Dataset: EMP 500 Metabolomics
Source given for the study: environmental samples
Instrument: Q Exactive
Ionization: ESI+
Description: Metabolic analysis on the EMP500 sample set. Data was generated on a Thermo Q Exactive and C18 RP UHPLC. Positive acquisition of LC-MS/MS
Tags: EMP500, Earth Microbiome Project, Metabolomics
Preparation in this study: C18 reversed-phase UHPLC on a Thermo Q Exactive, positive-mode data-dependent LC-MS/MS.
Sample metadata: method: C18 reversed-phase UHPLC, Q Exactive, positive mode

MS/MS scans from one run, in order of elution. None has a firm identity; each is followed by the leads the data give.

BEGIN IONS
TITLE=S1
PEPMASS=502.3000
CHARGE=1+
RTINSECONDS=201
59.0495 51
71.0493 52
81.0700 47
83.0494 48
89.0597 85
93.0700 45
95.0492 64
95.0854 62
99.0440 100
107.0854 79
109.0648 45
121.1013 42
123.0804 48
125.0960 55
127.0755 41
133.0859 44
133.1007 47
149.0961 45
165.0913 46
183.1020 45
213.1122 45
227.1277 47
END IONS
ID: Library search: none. Candidate ion formulas, none certain: C25H44NO9+ 0.49. Low-mass fragments fit 133.1007 C10H13+, 127.0755 C7H11O2+, 121.1013 C9H13+, 107.0854 C8H11+, 95.0854 C7H11+, 93.0700 C7H9+, 89.0597 C4H9O2+, 83.0494 C5H7O+, 81.0700 C6H9+, 71.0493 C4H7O+, 59.0495 C3H7O+. Possible markers: 89.0597 (polyethylene glycol unit).

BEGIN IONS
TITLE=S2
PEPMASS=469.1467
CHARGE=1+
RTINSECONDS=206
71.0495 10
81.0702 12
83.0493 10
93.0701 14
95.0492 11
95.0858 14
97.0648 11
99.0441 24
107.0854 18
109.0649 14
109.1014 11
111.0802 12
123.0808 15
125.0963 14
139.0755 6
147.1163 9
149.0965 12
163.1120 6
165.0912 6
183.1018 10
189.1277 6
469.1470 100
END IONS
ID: Best ion formula, uncertain: C23H26NaO9+. This ion alone may not settle the call.
Peak formulas, by exact mass: 469.1470 = precursor; 189.1277 = C13H17O+; 183.1018 = C10H15O3+; 165.0912 = C10H13O2+; 163.1120 = C11H15O+; 149.0965 = C10H13O+; 147.1163 = C11H15+; 139.0755 = C8H11O2+; 125.0963 = C8H13O+; 123.0808 = C8H11O+; 111.0802 = C7H11O+; 109.1014 = C8H13+; 109.0649 = C7H9O+; 107.0854 = C8H11+; 99.0441 = C5H7O2+; 97.0648 = C6H9O+; 95.0858 = C7H11+; 95.0492 = C6H7O+; 93.0701 = C7H9+; 83.0493 = C5H7O+; 81.0702 = C6H9+; 71.0495 = C4H7O+

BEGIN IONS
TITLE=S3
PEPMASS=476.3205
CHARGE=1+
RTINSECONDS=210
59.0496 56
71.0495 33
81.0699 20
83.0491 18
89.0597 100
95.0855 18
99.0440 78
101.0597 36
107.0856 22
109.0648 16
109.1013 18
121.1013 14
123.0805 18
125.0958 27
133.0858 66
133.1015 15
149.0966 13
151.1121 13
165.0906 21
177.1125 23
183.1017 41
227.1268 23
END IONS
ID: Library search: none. Candidate ion formulas, none certain: C24H46NO8+ 0.46. Low-mass fragments fit 151.1121 C10H15O+, 149.0966 C10H13O+, 133.1015 C10H13+, 121.1013 C9H13+, 109.1013 C8H13+, 107.0856 C8H11+, 95.0855 C7H11+, 89.0597 C4H9O2+, 81.0699 C6H9+, 71.0495 C4H7O+, 59.0496 C3H7O+. Possible markers: 89.0597 (polyethylene glycol unit).

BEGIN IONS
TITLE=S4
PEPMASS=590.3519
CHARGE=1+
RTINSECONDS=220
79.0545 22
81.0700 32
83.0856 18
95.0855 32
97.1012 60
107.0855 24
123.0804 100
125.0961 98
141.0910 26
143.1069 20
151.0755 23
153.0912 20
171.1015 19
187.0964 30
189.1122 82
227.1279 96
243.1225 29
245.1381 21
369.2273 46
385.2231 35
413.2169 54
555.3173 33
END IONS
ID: Best ion formula, uncertain: C29H52NO11+.
Peak formulas, by exact mass: 555.3173 = C29H47O10+ loss of H2O + NH3; 413.2169 = C21H33O8+; 385.2231 = C20H33O7+; 369.2273 = C20H33O6+; 245.1381 = C12H21O5+; 243.1225 = C12H19O5+; 227.1279 = C12H19O4+; 189.1122 = C9H17O4+; 187.0964 = C9H15O4+; 171.1015 = C9H15O3+; 153.0912 = C9H13O2+; 151.0755 = C9H11O2+; 143.1069 = C8H15O2+; 141.0910 = C8H13O2+; 125.0961 = C8H13O+; 123.0804 = C8H11O+; 107.0855 = C8H11+; 97.1012 = C7H13+; 95.0855 = C7H11+; 83.0856 = C6H11+; 81.0700 = C6H9+; 79.0545 = C6H7+

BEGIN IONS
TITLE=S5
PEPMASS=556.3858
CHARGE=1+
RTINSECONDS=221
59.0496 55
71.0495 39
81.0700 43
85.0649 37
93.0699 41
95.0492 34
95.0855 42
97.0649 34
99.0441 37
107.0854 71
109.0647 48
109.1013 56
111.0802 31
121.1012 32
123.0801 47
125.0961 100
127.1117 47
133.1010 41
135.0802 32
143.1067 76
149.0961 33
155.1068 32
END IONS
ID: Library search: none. Candidate ion formulas, none certain: C30H54NO8+ 0.24. Low-mass fragments fit 133.1010 C10H13+, 121.1012 C9H13+, 109.1013 C8H13+, 107.0854 C8H11+, 97.0649 C6H9O+, 95.0855 C7H11+, 93.0699 C7H9+, 81.0700 C6H9+, 71.0495 C4H7O+, 59.0496 C3H7O+.

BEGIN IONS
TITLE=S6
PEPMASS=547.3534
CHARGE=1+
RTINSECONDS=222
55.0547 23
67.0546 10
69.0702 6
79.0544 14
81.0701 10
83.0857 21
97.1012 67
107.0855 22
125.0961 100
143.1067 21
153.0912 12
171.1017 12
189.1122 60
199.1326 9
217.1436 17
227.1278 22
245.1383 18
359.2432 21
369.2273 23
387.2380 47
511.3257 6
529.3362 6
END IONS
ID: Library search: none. Formula: undetermined. Low-mass fragments fit 107.0855 C8H11+, 97.1012 C7H13+, 83.0857 C6H11+, 81.0701 C6H9+, 79.0544 C6H7+, 69.0702 C5H9+, 67.0546 C5H7+, 55.0547 C4H7+.

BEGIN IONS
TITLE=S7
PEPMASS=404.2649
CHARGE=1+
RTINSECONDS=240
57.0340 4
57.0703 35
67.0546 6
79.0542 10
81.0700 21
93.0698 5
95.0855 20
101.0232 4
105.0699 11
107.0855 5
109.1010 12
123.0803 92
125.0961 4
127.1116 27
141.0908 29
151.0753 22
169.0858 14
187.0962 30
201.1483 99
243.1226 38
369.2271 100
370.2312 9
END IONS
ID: Ion C20H38NO7+, likely [M+NH4]+ of C20H34O7; structure open. A better scan would help confirm this.
Peak formulas, by exact mass: 369.2271 = C20H33O6+ loss of H2O + NH3; 243.1226 = C12H19O5+; 201.1483 = C11H21O3+; 187.0962 = C9H15O4+; 169.0858 = C9H13O3+; 151.0753 = C9H11O2+; 141.0908 = C8H13O2+; 127.1116 = C8H15O+; 125.0961 = C8H13O+; 123.0803 = C8H11O+; 109.1010 = C8H13+; 107.0855 = C8H11+; 105.0699 = C8H9+; 101.0232 = C4H5O3+; 95.0855 = C7H11+; 93.0698 = C7H9+; 81.0700 = C6H9+; 79.0542 = C6H7+; 67.0546 = C5H7+; 57.0703 = C4H9+; 57.0340 = C3H5O+

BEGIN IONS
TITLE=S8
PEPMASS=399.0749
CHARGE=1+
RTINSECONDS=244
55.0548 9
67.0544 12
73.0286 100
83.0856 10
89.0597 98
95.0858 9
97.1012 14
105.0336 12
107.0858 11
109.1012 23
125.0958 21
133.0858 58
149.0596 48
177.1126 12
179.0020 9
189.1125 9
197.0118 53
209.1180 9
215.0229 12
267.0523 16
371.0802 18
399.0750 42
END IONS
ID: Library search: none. Candidate ion formulas, none certain: C17H19O9S+ 0.31. Losses from the precursor: CO to 371.0802. Low-mass fragments fit 109.1012 C8H13+, 107.0858 C8H11+, 97.1012 C7H13+, 95.0858 C7H11+, 89.0597 C4H9O2+, 83.0856 C6H11+, 73.0286 C3H5O2+, 67.0544 C5H7+, 55.0548 C4H7+. Possible markers: 89.0597 (polyethylene glycol unit).

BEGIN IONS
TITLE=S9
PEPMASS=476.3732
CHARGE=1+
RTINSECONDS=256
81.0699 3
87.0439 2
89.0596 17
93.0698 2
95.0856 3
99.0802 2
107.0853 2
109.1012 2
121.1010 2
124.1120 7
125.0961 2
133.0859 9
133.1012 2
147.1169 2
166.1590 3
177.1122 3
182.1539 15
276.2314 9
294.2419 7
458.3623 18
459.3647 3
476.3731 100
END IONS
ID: Best ion formula, uncertain: C29H50NO4+.
Peak formulas, by exact mass: 476.3731 = precursor; 458.3623 = C29H48NO3+ loss of H2O; 294.2419 = C18H32NO2+; 276.2314 = C18H30NO+; 182.1539 = C11H20NO+; 166.1590 = C11H20N+; 147.1169 = C11H15+; 133.1012 = C10H13+; 125.0961 = C8H13O+; 124.1120 = C8H14N+; 121.1010 = C9H13+; 109.1012 = C8H13+; 107.0853 = C8H11+; 99.0802 = C6H11O+; 95.0856 = C7H11+; 93.0698 = C7H9+; 87.0439 = C4H7O2+; 81.0699 = C6H9+

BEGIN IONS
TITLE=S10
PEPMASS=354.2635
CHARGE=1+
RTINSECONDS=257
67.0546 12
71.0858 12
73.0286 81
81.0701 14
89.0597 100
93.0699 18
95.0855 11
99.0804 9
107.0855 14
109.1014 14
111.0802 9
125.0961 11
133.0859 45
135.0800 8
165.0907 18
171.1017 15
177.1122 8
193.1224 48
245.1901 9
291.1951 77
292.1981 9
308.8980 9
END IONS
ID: Ion C20H36NO4+, likely [M+NH4]+ of C20H32O4; structure open.
Peak formulas, by exact mass: 291.1951 = C18H27O3+ loss of C2H9NO; 245.1901 = C17H25O+; 193.1224 = C12H17O2+; 171.1017 = C9H15O3+; 165.0907 = C10H13O2+; 135.0800 = C9H11O+; 125.0961 = C8H13O+; 111.0802 = C7H11O+; 109.1014 = C8H13+; 107.0855 = C8H11+; 99.0804 = C6H11O+; 95.0855 = C7H11+; 93.0699 = C7H9+; 81.0701 = C6H9+; 73.0286 = C3H5O2+; 71.0858 = C5H11+; 67.0546 = C5H7+

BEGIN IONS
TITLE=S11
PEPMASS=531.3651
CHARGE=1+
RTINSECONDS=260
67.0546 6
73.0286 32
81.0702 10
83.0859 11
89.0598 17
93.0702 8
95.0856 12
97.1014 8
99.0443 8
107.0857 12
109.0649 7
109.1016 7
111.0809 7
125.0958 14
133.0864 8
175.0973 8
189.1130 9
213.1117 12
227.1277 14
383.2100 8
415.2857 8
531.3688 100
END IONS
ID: Best ion formula, uncertain: C30H52NaO6+. This spectrum alone may not be enough to confirm it.
Peak formulas, by exact mass: 531.3688 = precursor; 227.1277 = C12H19O4+; 213.1117 = C11H17O4+; 189.1130 = C9H17O4+; 175.0973 = C8H15O4+; 125.0958 = C8H13O+; 111.0809 = C7H11O+; 109.1016 = C8H13+; 109.0649 = C7H9O+; 107.0857 = C8H11+; 99.0443 = C5H7O2+; 97.1014 = C7H13+; 95.0856 = C7H11+; 93.0702 = C7H9+; 83.0859 = C6H11+; 81.0702 = C6H9+; 73.0286 = C3H5O2+; 67.0546 = C5H7+

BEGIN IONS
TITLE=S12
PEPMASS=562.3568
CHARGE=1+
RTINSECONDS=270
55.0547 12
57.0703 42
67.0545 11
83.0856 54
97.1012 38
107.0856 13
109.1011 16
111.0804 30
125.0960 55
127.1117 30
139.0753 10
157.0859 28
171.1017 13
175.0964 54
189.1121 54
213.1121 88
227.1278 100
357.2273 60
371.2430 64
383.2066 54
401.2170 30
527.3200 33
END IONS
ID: Best ion formula, uncertain: C28H52NO10+.
Peak formulas, by exact mass: 527.3200 = C28H47O9+ loss of H2O + NH3; 401.2170 = C20H33O8+; 371.2430 = C20H35O6+; 357.2273 = C19H33O6+; 227.1278 = C12H19O4+; 213.1121 = C11H17O4+; 189.1121 = C9H17O4+; 175.0964 = C8H15O4+; 171.1017 = C9H15O3+; 157.0859 = C8H13O3+; 139.0753 = C8H11O2+; 127.1117 = C8H15O+; 125.0960 = C8H13O+; 111.0804 = C7H11O+; 109.1011 = C8H13+; 107.0856 = C8H11+; 97.1012 = C7H13+; 83.0856 = C6H11+; 67.0545 = C5H7+; 57.0703 = C4H9+; 55.0547 = C4H7+

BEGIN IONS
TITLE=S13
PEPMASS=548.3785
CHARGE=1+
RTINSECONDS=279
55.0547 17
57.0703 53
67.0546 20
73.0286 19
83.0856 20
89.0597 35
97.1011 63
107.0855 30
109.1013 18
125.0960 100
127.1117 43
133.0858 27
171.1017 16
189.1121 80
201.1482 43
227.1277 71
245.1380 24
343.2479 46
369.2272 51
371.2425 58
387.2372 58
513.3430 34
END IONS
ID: Best ion formula, uncertain: C28H54NO9+.
Peak formulas, by exact mass: 513.3430 = C28H49O8+ loss of H2O + NH3; 387.2372 = C20H35O7+; 371.2425 = C20H35O6+; 343.2479 = C19H35O5+; 245.1380 = C12H21O5+; 227.1277 = C12H19O4+; 201.1482 = C11H21O3+; 189.1121 = C9H17O4+; 171.1017 = C9H15O3+; 133.0858 = C6H13O3+; 127.1117 = C8H15O+; 125.0960 = C8H13O+; 109.1013 = C8H13+; 107.0855 = C8H11+; 97.1011 = C7H13+; 89.0597 = C4H9O2+; 83.0856 = C6H11+; 73.0286 = C3H5O2+; 67.0546 = C5H7+; 57.0703 = C4H9+; 55.0547 = C4H7+

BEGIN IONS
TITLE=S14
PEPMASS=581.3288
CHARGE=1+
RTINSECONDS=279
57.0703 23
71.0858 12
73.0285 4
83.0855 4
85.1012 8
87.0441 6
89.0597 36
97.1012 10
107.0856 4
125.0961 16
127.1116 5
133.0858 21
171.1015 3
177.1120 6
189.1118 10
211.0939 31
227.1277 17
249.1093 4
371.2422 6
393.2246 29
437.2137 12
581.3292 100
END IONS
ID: Best ion formula, uncertain: C29H50NaO10+.
Peak formulas, by exact mass: 581.3292 = precursor; 437.2137 = C21H34NaO8+; 249.1093 = C12H18NaO4+; 227.1277 = C12H19O4+; 211.0939 = C9H16NaO4+; 189.1118 = C9H17O4+; 177.1120 = C8H17O4+; 171.1015 = C9H15O3+; 133.0858 = C6H13O3+; 127.1116 = C8H15O+; 125.0961 = C8H13O+; 107.0856 = C8H11+; 97.1012 = C7H13+; 89.0597 = C4H9O2+; 87.0441 = C4H7O2+; 85.1012 = C6H13+; 83.0855 = C6H11+; 73.0285 = C3H5O2+; 71.0858 = C5H11+; 57.0703 = C4H9+

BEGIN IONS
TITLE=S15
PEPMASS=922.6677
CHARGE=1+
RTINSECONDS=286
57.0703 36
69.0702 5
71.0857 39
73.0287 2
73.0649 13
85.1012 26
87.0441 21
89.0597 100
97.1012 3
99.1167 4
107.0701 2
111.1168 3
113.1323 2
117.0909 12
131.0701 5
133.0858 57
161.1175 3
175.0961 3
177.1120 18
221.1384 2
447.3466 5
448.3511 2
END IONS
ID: [M+NH4]+ of C45H92O17; a weak lead is CCCCCCCCCCCCCOCCOCCOCCOCCOCCOCCOCCOCCOCCOCCOCCOCCOCCOCCOCCOCCO or something close to it.
Ranked candidates for C45H92O17 [M+NH4]+: 0.33 CCCCCCCCCCCCCOCCOCCOCCOCCOCCOCCOCCOCCOCCOCCOCCOCCOCCOCCOCCOCCO; 0.09 CC(C)CCCCCCCCCCOCCOCCOCCOCCOCCOCCOCCOCCOCCOCCOCCOCCOCCOCCOCCOCCO; 0.58 not listed
Peak formulas, by exact mass: 447.3466 = C28H47O4+; 177.1120 = C8H17O4+; 133.0858 = C6H13O3+; 131.0701 = C6H11O3+; 117.0909 = C6H13O2+; 99.1167 = C7H15+; 89.0597 = C4H9O2+; 87.0441 = C4H7O2+; 85.1012 = C6H13+; 73.0649 = C4H9O+; 71.0857 = C5H11+; 69.0702 = C5H9+; 57.0703 = C4H9+

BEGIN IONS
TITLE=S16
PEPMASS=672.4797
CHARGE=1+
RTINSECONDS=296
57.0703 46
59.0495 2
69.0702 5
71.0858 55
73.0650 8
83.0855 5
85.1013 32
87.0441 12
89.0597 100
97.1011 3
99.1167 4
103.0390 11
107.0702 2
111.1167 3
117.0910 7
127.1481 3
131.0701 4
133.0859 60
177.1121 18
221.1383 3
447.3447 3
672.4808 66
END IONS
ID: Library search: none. Formula: undetermined. Low-mass fragments fit 103.0390 C4H7O3+, 89.0597 C4H9O2+, 87.0441 C4H7O2+, 85.1013 C6H13+, 83.0855 C6H11+, 73.0650 C4H9O+, 71.0858 C5H11+, 57.0703 C4H9+. Possible markers: 89.0597 (polyethylene glycol unit).

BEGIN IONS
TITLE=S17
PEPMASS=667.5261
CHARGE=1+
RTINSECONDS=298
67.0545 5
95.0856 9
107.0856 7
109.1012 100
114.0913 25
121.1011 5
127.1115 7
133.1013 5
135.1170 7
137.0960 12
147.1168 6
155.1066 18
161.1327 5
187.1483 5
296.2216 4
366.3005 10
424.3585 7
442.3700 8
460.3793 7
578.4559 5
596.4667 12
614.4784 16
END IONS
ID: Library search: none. Candidate ion formulas, none certain: C38H71N2O7+ 0.27. Low-mass fragments fit 147.1168 C11H15+, 135.1170 C10H15+, 133.1013 C10H13+, 121.1011 C9H13+, 109.1012 C8H13+, 107.0856 C8H11+, 95.0856 C7H11+.

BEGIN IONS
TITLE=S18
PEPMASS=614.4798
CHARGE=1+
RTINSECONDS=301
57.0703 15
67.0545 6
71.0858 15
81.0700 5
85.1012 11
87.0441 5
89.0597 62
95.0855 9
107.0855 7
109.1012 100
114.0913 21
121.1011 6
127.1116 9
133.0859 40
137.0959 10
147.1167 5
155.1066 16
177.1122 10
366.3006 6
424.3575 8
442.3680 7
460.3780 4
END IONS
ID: Best ion formula, uncertain: C38H64NO5+.
Peak formulas, by exact mass: 460.3780 = C29H50NO3+; 442.3680 = C29H48NO2+; 424.3575 = C29H46NO+; 366.3006 = C22H40NO3+; 155.1066 = C9H15O2+; 147.1167 = C11H15+; 137.0959 = C9H13O+; 127.1116 = C8H15O+; 121.1011 = C9H13+; 114.0913 = C6H12NO+; 109.1012 = C8H13+; 107.0855 = C8H11+; 95.0855 = C7H11+; 87.0441 = C4H7O2+; 85.1012 = C6H13+; 81.0700 = C6H9+; 71.0858 = C5H11+; 67.0545 = C5H7+; 57.0703 = C4H9+

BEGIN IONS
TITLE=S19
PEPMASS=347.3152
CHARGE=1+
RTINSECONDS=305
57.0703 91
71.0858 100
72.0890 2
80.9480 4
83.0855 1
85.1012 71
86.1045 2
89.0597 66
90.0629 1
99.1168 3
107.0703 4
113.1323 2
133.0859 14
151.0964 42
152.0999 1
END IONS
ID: Likely 2-[2-(2-tetradecoxyethoxy)ethoxy]ethanol, CCCCCCCCCCCCCCOCCOCCOCCO or a close isomer (C20H42O4, [M+H]+). Class: Organooxygen compounds.
Ranked candidates for C20H42O4 [M+H]+: 0.70 2-[2-(2-tetradecoxyethoxy)ethoxy]ethanol, CCCCCCCCCCCCCCOCCOCCOCCO; 0.30 not listed
Peak formulas, by exact mass: 151.0964 = C6H15O4+; 107.0703 = C4H11O3+; 85.1012 = C6H13+; 71.0858 = C5H11+; 57.0703 = C4H9+

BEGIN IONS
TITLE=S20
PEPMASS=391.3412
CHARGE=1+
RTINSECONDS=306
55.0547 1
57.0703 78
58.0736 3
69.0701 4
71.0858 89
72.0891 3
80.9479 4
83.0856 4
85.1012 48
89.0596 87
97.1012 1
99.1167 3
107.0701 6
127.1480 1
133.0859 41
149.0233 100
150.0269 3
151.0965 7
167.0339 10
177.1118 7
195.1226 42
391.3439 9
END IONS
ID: Composition C22H47O5+; not identified further.
Peak formulas, by exact mass: 391.3439 = precursor; 195.1226 = C8H19O5+; 151.0965 = C6H15O4+; 107.0701 = C4H11O3+; 85.1012 = C6H13+; 71.0858 = C5H11+; 57.0703 = C4H9+

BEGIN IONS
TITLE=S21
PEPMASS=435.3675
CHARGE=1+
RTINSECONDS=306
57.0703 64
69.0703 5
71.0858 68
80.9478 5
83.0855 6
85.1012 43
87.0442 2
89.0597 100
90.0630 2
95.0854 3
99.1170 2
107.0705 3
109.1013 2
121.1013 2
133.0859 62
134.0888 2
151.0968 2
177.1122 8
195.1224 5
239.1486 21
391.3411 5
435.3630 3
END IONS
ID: [M+H]+ of C24H50O6; a weak lead is CCCCCCCCCCCCCCOCCOCCOCCOCCOCCO or something close to it.
Ranked candidates for C24H50O6 [M+H]+: 0.54 CCCCCCCCCCCCCCOCCOCCOCCOCCOCCO; 0.46 not listed
Peak formulas, by exact mass: 435.3630 = precursor; 391.3411 = C22H47O5+ loss of C2H4O; 239.1486 = C10H23O6+; 195.1224 = C8H19O5+; 85.1012 = C6H13+; 83.0855 = C6H11+; 71.0858 = C5H11+; 69.0703 = C5H9+; 57.0703 = C4H9+

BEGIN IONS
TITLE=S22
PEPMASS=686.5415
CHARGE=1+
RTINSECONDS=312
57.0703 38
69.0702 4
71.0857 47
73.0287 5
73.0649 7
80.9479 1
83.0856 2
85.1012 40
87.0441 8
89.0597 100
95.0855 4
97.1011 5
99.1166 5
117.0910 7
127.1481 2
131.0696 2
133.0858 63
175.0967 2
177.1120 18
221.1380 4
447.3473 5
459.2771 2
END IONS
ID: [M+NH4]+ of C35H72O11; a weak lead is CCCCCCCCCCCCCCCOCCOCCOCCOCCOCCOCCOCCOCCOCCOCCO or something close to it. Class: Organooxygen compounds.
Ranked candidates for C35H72O11 [M+NH4]+: 0.40 CCCCCCCCCCCCCCCOCCOCCOCCOCCOCCOCCOCCOCCOCCOCCO; 0.60 not listed
Peak formulas, by exact mass: 177.1120 = C8H17O4+; 133.0858 = C6H13O3+; 117.0910 = C6H13O2+; 99.1166 = C7H15+; 97.1011 = C7H13+; 89.0597 = C4H9O2+; 87.0441 = C4H7O2+; 85.1012 = C6H13+; 73.0649 = C4H9O+; 73.0287 = C3H5O2+; 71.0857 = C5H11+; 57.0703 = C4H9+
